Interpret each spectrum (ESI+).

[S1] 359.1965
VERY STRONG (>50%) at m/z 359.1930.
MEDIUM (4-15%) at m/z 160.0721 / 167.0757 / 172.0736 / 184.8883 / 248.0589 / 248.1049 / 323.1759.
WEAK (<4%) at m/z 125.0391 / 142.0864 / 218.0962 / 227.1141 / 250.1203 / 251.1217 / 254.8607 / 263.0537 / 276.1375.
Precursor loses 2 H2O to 323.1759. Low-mass fragments fit 142.0864 C7H12NO2+. Retention time: 79 s.

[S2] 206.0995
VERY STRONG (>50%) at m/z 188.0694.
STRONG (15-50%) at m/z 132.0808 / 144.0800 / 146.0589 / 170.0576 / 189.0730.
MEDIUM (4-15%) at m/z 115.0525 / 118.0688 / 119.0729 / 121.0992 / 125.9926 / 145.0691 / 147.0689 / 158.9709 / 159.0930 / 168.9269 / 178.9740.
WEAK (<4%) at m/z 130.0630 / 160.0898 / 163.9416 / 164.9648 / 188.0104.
Low-mass fragments fit 144.0800 C10H10N+, 132.0808 C9H10N+. Retention time: 93 s.

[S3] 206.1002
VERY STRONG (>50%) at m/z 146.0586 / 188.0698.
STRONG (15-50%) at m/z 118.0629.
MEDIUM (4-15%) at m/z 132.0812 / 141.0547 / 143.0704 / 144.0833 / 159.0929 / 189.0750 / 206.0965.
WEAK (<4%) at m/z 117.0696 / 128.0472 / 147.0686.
[M+H]+ of C11H12N2O2, probably Tryptophan, NC(Cc1c[nH]c2ccccc12)C(=O)O. Class: Indoles and derivatives. What was isolated is the M+1 isotope of that ion. Retention time: 96 s.

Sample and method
Organism: Homo sapiens
Acquired on: maXis impact HD
Run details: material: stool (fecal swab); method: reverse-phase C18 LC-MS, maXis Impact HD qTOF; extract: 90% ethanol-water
Title: American Gut Phase 1 - Metabolomics
Tags: human, stool, fecal, metabolome
